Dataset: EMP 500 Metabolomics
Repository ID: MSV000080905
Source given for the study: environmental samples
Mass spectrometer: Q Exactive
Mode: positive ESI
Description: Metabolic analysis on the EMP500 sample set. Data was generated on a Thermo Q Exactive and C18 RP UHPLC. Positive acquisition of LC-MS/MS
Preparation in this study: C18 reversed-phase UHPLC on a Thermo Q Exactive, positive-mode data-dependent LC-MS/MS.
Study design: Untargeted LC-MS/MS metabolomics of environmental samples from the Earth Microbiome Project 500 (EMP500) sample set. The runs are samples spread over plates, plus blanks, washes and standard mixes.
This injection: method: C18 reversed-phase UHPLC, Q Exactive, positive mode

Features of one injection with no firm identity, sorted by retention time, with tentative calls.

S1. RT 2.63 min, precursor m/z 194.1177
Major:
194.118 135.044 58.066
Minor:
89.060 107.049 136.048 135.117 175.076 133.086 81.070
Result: C11H16NO2+; most likely C11H16NO2 as [M]+. No structure assigned.
Structure candidates for C11H16NO2 [M]+, most likely first: 57% (4-carboxyphenyl)methyl-trimethylazanium, C[N+](C)(C)Cc1ccc(C(=O)O)cc1 | 6% (3-carboxyphenyl)methyl-trimethylazanium, C[N+](C)(C)Cc1cccc(C(=O)O)c1 | 37% something else
Assigned peaks: 194.118 = C11H16NO2+ precursor | 135.044 = C8H7O2+ loss of C3H9N | 107.049 = C7H7O+ loss of C4H9NO | 58.066 = C3H8N+

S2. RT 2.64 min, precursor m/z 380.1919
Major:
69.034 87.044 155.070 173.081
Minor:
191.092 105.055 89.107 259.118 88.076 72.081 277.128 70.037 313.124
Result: [M+NH4]+ of C16H26O9, probably CC(O)CC(=O)OC(C)CC(=O)OC(C)CC(=O)OC(C)CC(=O)O.
Structure candidates for C16H26O9 [M+NH4]+, most likely first: 78% CC(O)CC(=O)OC(C)CC(=O)OC(C)CC(=O)OC(C)CC(=O)O | 22% something else
Assigned peaks: 259.118 = C12H19O6+ | 191.092 = C8H15O5+ | 173.081 = C8H13O4+ | 155.070 = C8H11O3+ | 105.055 = C4H9O3+ | 87.044 = C4H7O2+ | 69.034 = C4H5O+

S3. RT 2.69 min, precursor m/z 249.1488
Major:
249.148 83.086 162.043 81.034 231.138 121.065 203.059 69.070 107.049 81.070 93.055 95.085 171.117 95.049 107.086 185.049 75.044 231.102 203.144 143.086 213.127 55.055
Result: C15H21O3+; most likely C15H20O3 as [M+H]+. No structure assigned.
Structure candidates for C15H20O3 [M+H]+, most likely first: 17% Atractylenolide III, C=C1CCCC2(C)CC3(O)OC(=O)C(C)=C3CC12 | 7% 11-(furan-2-yl)undec-10-ynoic acid, O=C(O)CCCCCCCCC#Cc1ccco1 | 76% something else
Assigned peaks: 249.148 = C15H21O3+ precursor | 231.138 = C15H19O2+ loss of H2O | 213.127 = C15H17O+ loss of 2 H2O | 203.144 = C14H19O+ loss of CH2O2 | 171.117 = C13H15+ loss of C2H6O3 | 143.086 = C11H11+ | 121.065 = C8H9O+ | 107.086 = C8H11+ | 107.049 = C7H7O+ | 95.085 = C7H11+ | 95.049 = C6H7O+ | 93.055 = C3H9O3+ | 83.086 = C6H11+ | 81.070 = C6H9+ | 81.034 = C5H5O+ | 75.044 = C3H7O2+ | 69.070 = C5H9+ | 55.055 = C4H7+

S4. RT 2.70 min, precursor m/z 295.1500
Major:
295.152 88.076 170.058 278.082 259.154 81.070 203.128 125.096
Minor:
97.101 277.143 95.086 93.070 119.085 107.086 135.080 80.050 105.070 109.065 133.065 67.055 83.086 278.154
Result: Best ion formula, uncertain: C14H24NaO5+. This ion alone may not settle the call.
Assigned peaks: 295.152 = C14H24NaO5+ precursor | 259.154 = C13H23O5+ loss of CHNa | 203.128 = C10H19O4+ loss of C4H5NaO | 170.058 = C8H10O4+• | 135.080 = C9H11O+ | 133.065 = C9H9O+ | 125.096 = C8H13O+ | 119.085 = C9H11+ | 109.065 = C7H9O+ | 107.086 = C8H11+ | 105.070 = C8H9+ | 97.101 = C7H13+ | 95.086 = C7H11+ | 93.070 = C7H9+ | 83.086 = C6H11+ | 81.070 = C6H9+ | 67.055 = C5H7+

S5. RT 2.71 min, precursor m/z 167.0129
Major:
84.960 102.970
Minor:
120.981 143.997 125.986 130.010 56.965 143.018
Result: Reads as inorganic or metal-containing ion.

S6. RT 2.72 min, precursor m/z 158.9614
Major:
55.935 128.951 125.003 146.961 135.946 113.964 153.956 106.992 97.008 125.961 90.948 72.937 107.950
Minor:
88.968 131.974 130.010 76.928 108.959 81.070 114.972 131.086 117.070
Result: Reads as inorganic or metal-containing ion.

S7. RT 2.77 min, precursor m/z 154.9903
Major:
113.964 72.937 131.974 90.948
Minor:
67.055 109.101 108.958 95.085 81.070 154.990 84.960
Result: Reads as inorganic or metal-containing ion.

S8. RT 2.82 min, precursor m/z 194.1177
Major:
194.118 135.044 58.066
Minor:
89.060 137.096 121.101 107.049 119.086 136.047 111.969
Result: C11H16NO2+; most likely C11H16NO2 as [M]+. No structure assigned.
Structure candidates for C11H16NO2 [M]+, most likely first: 57% (4-carboxyphenyl)methyl-trimethylazanium, C[N+](C)(C)Cc1ccc(C(=O)O)cc1 | 6% (3-carboxyphenyl)methyl-trimethylazanium, C[N+](C)(C)Cc1cccc(C(=O)O)c1 | 37% something else
Assigned peaks: 194.118 = C11H16NO2+ precursor | 137.096 = C9H13O+ loss of C2H3NO | 135.044 = C8H7O2+ loss of C3H9N | 121.101 = C9H13+ loss of C2H3NO2 | 107.049 = C7H7O+ loss of C4H9NO | 58.066 = C3H8N+

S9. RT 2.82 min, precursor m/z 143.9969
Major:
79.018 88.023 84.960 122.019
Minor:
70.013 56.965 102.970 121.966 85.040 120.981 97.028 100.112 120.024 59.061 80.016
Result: By mass alone: 79.018 C5H3O+. No formula scored well. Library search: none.

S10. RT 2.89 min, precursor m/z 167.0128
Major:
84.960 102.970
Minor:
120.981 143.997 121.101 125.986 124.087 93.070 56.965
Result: Reads as inorganic or metal-containing ion.

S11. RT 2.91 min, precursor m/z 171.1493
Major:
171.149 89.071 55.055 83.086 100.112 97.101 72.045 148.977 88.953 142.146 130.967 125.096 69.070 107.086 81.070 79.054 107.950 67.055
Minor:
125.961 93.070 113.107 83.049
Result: C9H19N2O+; most likely C9H18N2O as [M+H]+. No structure assigned.
Assigned peaks: 171.149 = C9H19N2O+ precursor | 125.096 = C8H13O+ loss of CH6N2 | 113.107 = C6H13N2+ loss of C3H6O | 107.086 = C8H11+ loss of CH8N2O | 100.112 = C6H14N+ loss of C3H5NO | 97.101 = C7H13+ loss of C2H6N2O | 93.070 = C7H9+ loss of C2H10N2O | 89.071 = C3H9N2O+ loss of C6H10 | 83.086 = C6H11+ loss of C3H8N2O | 83.049 = C5H7O+ loss of C4H12N2 | 81.070 = C6H9+ loss of C3H10N2O | 79.054 = C6H7+ loss of C3H12N2O | 72.045 = C3H6NO+ loss of C6H13N | 69.070 = C5H9+ | 67.055 = C5H7+ | 55.055 = C4H7+

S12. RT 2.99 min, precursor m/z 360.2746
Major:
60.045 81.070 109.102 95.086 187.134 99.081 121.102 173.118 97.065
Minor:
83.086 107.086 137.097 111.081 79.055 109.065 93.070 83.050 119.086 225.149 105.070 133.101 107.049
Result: C19H38NO5+; most likely C19H37NO5 as [M+H]+. No structure assigned.
Assigned peaks: 187.134 = C10H19O3+ | 173.118 = C9H17O3+ | 137.097 = C9H13O+ | 133.101 = C10H13+ | 121.102 = C9H13+ | 119.086 = C9H11+ | 111.081 = C7H11O+ | 109.102 = C8H13+ | 109.065 = C7H9O+ | 107.086 = C8H11+ | 107.049 = C7H7O+ | 105.070 = C8H9+ | 99.081 = C6H11O+ | 97.065 = C6H9O+ | 95.086 = C7H11+ | 93.070 = C7H9+ | 83.086 = C6H11+ | 83.050 = C5H7O+ | 81.070 = C6H9+ | 79.055 = C6H7+ | 60.045 = C2H6NO+

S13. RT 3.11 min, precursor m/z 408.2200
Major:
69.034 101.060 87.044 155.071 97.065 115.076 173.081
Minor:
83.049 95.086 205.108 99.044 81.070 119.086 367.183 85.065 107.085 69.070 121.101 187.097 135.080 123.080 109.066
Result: Best ion formula, uncertain: C18H34NO9+. This ion alone may not settle the call.
Assigned peaks: 205.108 = C9H17O5+ | 187.097 = C9H15O4+ | 173.081 = C8H13O4+ | 155.071 = C8H11O3+ | 135.080 = C9H11O+ | 123.080 = C8H11O+ | 121.101 = C9H13+ | 119.086 = C9H11+ | 115.076 = C6H11O2+ | 109.066 = C7H9O+ | 107.085 = C8H11+ | 101.060 = C5H9O2+ | 99.044 = C5H7O2+ | 97.065 = C6H9O+ | 95.086 = C7H11+ | 87.044 = C4H7O2+ | 85.065 = C5H9O+ | 83.049 = C5H7O+ | 81.070 = C6H9+ | 69.070 = C5H9+ | 69.034 = C4H5O+

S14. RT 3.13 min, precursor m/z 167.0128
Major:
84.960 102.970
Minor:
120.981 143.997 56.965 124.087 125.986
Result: Reads as inorganic or metal-containing ion.

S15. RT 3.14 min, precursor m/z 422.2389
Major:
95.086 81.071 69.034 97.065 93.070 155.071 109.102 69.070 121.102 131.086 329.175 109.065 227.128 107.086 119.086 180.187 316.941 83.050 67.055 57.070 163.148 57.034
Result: C19H36NO9+; most likely C19H32O9 as [M+NH4]+. No structure assigned. This scan alone may not settle the call.
Assigned peaks: 227.128 = C12H19O4+ | 163.148 = C12H19+ | 155.071 = C8H11O3+ | 131.086 = C10H11+ | 121.102 = C9H13+ | 119.086 = C9H11+ | 109.102 = C8H13+ | 109.065 = C7H9O+ | 107.086 = C8H11+ | 97.065 = C6H9O+ | 95.086 = C7H11+ | 93.070 = C7H9+ | 83.050 = C5H7O+ | 81.071 = C6H9+ | 69.070 = C5H9+ | 69.034 = C4H5O+ | 67.055 = C5H7+ | 57.070 = C4H9+ | 57.034 = C3H5O+

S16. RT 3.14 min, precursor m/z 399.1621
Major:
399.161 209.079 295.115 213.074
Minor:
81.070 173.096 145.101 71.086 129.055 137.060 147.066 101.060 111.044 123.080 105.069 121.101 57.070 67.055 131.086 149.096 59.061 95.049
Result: Best ion formula, uncertain: C17H28NaO9+.
Assigned peaks: 399.161 = C17H28NaO9+ precursor | 295.115 = C13H20NaO6+ | 213.074 = C8H14NaO5+ | 209.079 = C9H14NaO4+ | 173.096 = C12H13O+ | 149.096 = C10H13O+ | 147.066 = C6H11O4+ | 145.101 = C11H13+ | 137.060 = C8H9O2+ | 131.086 = C10H11+ | 129.055 = C6H9O3+ | 123.080 = C8H11O+ | 121.101 = C9H13+ | 111.044 = C6H7O2+ | 105.069 = C8H9+ | 101.060 = C5H9O2+ | 95.049 = C6H7O+ | 81.070 = C6H9+ | 71.086 = C5H11+ | 67.055 = C5H7+ | 57.070 = C4H9+

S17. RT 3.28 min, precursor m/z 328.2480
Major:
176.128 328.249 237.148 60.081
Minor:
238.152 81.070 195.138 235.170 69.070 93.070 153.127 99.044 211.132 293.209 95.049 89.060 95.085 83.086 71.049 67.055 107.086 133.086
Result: Best ion formula, uncertain: C18H34NO4+.
Assigned peaks: 328.249 = C18H34NO4+ precursor | 235.170 = C15H23O2+ loss of C3H11NO2 | 211.132 = C12H19O3+ | 195.138 = C12H19O2+ | 176.128 = C8H18NO3+ | 153.127 = C10H17O+ | 107.086 = C8H11+ | 99.044 = C5H7O2+ | 95.085 = C7H11+ | 95.049 = C6H7O+ | 93.070 = C7H9+ | 83.086 = C6H11+ | 81.070 = C6H9+ | 71.049 = C4H7O+ | 69.070 = C5H9+ | 67.055 = C5H7+ | 60.081 = C3H10N+

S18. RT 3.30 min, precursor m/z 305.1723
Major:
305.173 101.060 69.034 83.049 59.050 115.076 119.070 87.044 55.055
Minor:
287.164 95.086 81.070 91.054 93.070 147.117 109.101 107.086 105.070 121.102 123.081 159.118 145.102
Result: Best ion formula, uncertain: C16H26NaO4+. This scan alone may not settle the call.
Assigned peaks: 305.173 = C16H26NaO4+ precursor | 159.118 = C12H15+ | 147.117 = C11H15+ | 145.102 = C11H13+ | 123.081 = C8H11O+ | 121.102 = C9H13+ | 119.070 = C5H11O3+ | 115.076 = C6H11O2+ | 109.101 = C8H13+ | 107.086 = C8H11+ | 105.070 = C8H9+ | 101.060 = C5H9O2+ | 95.086 = C7H11+ | 93.070 = C7H9+ | 91.054 = C7H7+ | 87.044 = C4H7O2+ | 83.049 = C5H7O+ | 81.070 = C6H9+ | 69.034 = C4H5O+ | 59.050 = C3H7O+ | 55.055 = C4H7+

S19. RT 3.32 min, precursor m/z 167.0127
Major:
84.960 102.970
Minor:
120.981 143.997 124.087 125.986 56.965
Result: Reads as inorganic or metal-containing ion.

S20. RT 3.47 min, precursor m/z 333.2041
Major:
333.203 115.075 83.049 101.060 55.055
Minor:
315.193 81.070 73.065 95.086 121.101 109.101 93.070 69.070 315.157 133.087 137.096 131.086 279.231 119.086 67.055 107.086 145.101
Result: Neutral losses: H2O to 315.193. Formula candidates: C20H29O4+ 0.77; C18H30NaO4+ 0.20. If C20H29O4+: peaks explained: 137.096 C9H13O+, 131.086 C10H11+, 121.101 C9H13+, 119.086 C9H11+, 115.075 C6H11O2+, 109.101 C8H13+, 107.086 C8H11+, 101.060 C5H9O2+, 95.086 C7H11+, 93.070 C7H9+, 83.049 C5H7O+, 81.070 C6H9+, 73.065 C4H9O+, 69.070 C5H9+, 67.055 C5H7+, 55.055 C4H7+. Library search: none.

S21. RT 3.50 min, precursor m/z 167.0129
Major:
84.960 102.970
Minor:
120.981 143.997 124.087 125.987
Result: Reads as inorganic or metal-containing ion.

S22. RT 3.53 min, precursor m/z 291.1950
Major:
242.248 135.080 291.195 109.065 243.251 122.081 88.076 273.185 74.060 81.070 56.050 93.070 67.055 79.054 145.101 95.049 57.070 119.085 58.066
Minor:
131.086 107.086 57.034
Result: Best ion formula, uncertain: C18H27O3+.
Assigned peaks: 291.195 = C18H27O3+ precursor | 273.185 = C18H25O2+ loss of H2O | 145.101 = C11H13+ | 135.080 = C9H11O+ | 131.086 = C10H11+ | 119.085 = C9H11+ | 109.065 = C7H9O+ | 107.086 = C8H11+ | 95.049 = C6H7O+ | 93.070 = C7H9+ | 81.070 = C6H9+ | 79.054 = C6H7+ | 67.055 = C5H7+ | 57.070 = C4H9+ | 57.034 = C3H5O+
